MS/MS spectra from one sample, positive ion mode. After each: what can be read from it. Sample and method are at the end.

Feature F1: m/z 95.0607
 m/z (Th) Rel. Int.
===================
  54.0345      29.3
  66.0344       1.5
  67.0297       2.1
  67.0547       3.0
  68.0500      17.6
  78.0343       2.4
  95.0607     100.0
Mass differences fit HCN to 68.0500. Small ions: 78.0343 C5H4N+, 68.0500 C4H6N+, 67.0547 C5H7+, 66.0344 C4H4N+. No confident formula. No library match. Eluted at 267 s.

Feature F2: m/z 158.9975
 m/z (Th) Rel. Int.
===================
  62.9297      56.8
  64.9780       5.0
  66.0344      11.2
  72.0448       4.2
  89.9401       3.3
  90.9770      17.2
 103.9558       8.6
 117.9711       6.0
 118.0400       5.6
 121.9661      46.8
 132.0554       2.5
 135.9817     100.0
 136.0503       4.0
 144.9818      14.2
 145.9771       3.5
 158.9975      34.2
Reads as inorganic or metal-containing ion. Eluted at 270 s.

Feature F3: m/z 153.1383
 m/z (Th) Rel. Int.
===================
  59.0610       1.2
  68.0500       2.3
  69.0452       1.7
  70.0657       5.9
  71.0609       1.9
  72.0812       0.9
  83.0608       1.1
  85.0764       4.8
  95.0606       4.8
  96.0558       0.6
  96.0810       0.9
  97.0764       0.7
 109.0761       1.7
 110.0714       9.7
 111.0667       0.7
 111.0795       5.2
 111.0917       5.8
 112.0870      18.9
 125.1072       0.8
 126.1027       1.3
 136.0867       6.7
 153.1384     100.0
Mass differences fit C3H6 to 111.0917, C5H8 to 85.0764. Best ion formula, uncertain: C9H17N2+. Eluted at 275 s.

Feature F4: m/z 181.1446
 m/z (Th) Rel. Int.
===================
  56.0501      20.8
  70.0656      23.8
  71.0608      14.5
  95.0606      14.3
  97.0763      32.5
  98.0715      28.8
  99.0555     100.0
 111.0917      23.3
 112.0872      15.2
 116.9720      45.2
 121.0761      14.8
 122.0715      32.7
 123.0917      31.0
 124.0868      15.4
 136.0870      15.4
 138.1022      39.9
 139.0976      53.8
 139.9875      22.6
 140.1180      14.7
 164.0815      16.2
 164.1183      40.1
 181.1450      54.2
Mass differences fit NH3 to 164.1183, C3H6 to 139.0976, C2H7N to 136.0870, C3H9N to 122.0715. Best ion formula, uncertain: C9H17N4+. Eluted at 278 s.

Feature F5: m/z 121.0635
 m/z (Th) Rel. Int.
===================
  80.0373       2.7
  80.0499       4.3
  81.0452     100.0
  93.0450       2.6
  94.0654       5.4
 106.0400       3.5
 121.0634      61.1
Small ions: 81.0452 C4H5N2+. No confident formula. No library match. Eluted at 281 s.

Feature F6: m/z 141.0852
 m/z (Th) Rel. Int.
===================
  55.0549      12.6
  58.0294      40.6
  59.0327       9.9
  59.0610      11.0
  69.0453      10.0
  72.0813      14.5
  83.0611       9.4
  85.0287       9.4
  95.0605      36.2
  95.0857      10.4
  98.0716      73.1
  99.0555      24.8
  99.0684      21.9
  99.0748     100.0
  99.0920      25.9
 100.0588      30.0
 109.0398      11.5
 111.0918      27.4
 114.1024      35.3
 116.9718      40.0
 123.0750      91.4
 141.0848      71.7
Mass differences fit H2O to 123.0750, C2H2O to 99.0748. Best ion formula, uncertain: C6H10N3O+. What was isolated is the M+1 isotope of that ion. Eluted at 286 s.

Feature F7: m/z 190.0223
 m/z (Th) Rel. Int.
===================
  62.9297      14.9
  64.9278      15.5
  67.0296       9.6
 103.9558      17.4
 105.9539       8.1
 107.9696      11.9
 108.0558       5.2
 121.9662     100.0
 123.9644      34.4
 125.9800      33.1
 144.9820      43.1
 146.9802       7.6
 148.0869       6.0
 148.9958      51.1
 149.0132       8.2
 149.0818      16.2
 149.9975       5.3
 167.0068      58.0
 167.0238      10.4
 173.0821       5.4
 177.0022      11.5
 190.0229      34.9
Small ions: 67.0296 C3H3N2+. No confident formula. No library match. Eluted at 290 s.

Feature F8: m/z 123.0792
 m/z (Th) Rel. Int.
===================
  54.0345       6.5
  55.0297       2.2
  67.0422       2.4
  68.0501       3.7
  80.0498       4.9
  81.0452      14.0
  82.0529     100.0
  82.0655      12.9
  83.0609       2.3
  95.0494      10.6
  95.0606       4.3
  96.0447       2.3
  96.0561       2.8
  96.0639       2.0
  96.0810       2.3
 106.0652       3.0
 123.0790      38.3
Mass differences fit C2H4 to 95.0494. Small ions: 95.0494 C6H7O+, 82.0655 C5H8N+, 81.0452 C4H5N2+. No confident formula. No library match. Eluted at 291 s.

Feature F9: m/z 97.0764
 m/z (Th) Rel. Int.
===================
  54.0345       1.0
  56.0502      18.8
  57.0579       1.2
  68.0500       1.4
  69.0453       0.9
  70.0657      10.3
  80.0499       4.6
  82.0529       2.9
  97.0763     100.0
Mass differences fit NH3 to 80.0499, HCN to 70.0657. Small ions: 80.0499 C5H6N+, 70.0657 C4H8N+, 69.0453 C3H5N2+, 68.0500 C4H6N+. No confident formula. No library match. Eluted at 295 s.

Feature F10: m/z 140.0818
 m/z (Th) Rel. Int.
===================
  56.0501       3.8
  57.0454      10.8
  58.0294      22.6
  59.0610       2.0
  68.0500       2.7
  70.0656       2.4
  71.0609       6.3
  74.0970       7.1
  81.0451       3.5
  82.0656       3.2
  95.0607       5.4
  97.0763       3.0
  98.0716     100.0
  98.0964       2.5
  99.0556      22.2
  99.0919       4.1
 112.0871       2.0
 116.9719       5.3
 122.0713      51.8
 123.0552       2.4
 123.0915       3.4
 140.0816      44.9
Mass differences fit H2O to 122.0713, C2H2O to 98.0716. C6H10N3O+; most likely C6H9N3O as [M+H]+. No structure assigned. Eluted at 297 s.

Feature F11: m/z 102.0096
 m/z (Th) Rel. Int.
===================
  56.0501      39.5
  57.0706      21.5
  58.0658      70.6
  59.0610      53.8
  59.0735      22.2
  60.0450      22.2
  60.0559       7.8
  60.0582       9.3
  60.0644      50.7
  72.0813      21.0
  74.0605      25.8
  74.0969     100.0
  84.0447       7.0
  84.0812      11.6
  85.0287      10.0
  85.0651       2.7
No confident formula. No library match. Eluted at 297 s.

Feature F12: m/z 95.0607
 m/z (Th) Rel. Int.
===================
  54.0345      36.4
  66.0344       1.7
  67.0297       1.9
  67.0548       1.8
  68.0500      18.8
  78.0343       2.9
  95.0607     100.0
Mass differences fit HCN to 68.0500. Small ions: 78.0343 C5H4N+, 68.0500 C4H6N+, 67.0548 C5H7+. No confident formula. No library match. Eluted at 297 s.

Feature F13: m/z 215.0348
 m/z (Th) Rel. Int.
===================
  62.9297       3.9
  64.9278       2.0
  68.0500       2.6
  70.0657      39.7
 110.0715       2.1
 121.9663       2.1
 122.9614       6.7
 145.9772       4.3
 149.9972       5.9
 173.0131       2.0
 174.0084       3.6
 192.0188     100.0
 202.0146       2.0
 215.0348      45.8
Likely iron adduct ion: FeC6H13N3O2+. Eluted at 300 s.

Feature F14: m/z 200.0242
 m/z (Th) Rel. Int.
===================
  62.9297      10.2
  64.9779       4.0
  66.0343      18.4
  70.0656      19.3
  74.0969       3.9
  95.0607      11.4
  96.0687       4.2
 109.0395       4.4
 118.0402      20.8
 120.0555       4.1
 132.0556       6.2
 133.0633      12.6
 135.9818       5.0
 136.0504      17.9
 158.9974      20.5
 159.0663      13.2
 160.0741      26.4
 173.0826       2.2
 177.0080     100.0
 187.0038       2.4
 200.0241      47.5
Likely iron adduct ion: FeC6H12N2O2+. Eluted at 302 s.

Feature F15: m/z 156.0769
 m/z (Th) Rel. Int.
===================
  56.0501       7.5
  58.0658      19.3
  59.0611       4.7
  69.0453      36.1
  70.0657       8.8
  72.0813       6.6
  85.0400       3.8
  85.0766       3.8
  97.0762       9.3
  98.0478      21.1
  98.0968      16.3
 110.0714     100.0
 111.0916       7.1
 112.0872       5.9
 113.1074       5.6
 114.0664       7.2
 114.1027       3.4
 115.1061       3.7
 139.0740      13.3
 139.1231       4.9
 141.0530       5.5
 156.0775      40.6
Mass differences fit CH2O2 to 110.0714. Likely histidine, NC(Cc1c[nH]cn1)C(=O)O (C6H9N3O2, [M+H]+). Eluted at 303 s.
Candidates for C6H9N3O2 [M+H]+, with the chance of each: histidine, NC(Cc1c[nH]cn1)C(=O)O, p=70%; something else, p=30%

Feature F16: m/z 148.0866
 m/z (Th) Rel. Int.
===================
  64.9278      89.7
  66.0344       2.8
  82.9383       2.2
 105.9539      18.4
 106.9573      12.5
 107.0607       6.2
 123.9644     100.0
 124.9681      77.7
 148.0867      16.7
Best ion formula, uncertain: C8H10N3+. Much of the strong signal is not assigned to this ion. Eluted at 303 s.

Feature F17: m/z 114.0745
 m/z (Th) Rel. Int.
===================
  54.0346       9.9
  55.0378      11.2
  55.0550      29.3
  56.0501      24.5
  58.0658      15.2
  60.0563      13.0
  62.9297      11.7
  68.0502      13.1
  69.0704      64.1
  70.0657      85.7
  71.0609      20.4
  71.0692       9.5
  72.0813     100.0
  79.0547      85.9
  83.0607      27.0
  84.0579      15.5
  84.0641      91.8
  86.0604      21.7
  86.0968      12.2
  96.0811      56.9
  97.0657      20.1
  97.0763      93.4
Mass differences fit CH2O to 84.0641. No confident formula. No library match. Eluted at 305 s.

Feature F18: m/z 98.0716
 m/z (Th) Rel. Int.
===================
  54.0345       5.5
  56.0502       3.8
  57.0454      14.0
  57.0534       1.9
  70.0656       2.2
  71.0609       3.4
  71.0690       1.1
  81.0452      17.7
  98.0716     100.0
Mass differences fit NH3 to 81.0452, HCN to 71.0609. Small ions: 81.0452 C4H5N2+, 71.0609 C3H7N2+, 70.0656 C4H8N+. No confident formula. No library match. Eluted at 306 s.

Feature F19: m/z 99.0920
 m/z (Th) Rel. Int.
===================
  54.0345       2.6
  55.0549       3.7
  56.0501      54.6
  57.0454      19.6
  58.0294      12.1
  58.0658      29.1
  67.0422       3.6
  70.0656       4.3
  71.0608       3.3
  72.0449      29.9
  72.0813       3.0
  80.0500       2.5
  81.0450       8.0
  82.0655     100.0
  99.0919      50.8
Mass differences fit NH3 to 82.0655, C3H6 to 57.0454. Small ions: 82.0655 C5H8N+. No confident formula. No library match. Eluted at 307 s.

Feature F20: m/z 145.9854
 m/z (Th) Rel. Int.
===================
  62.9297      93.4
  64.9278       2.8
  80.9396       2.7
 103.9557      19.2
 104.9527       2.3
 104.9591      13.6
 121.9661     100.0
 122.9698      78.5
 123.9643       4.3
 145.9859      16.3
Reads as inorganic or metal-containing ion. Eluted at 314 s.

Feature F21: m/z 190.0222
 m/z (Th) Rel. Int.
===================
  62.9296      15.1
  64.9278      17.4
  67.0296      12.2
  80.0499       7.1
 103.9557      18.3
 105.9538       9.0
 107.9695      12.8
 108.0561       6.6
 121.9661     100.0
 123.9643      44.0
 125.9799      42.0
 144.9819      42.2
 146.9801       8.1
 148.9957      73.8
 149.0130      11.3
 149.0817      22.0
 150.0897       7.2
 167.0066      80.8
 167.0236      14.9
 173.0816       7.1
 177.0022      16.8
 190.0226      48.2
Small ions: 67.0296 C3H3N2+. No confident formula. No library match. Eluted at 315 s.

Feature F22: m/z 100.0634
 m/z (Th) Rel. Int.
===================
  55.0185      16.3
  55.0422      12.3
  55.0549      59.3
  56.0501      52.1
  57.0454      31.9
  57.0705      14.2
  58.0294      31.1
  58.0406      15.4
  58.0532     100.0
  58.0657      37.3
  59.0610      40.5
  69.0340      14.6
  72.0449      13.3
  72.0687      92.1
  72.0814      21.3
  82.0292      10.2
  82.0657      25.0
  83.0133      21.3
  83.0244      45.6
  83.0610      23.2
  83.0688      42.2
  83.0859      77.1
Mass differences fit CO to 72.0687, C2H2O to 58.0532, CH3NO to 55.0422. Small ions: 83.0610 C4H7N2+, 72.0449 C3H6NO+, 69.0340 C4H5O+, 59.0610 C2H7N2+, 58.0657 C3H8N+. No confident formula. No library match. Eluted at 315 s.

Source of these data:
MS platform: q-exactive plus
Run type: standard
Project: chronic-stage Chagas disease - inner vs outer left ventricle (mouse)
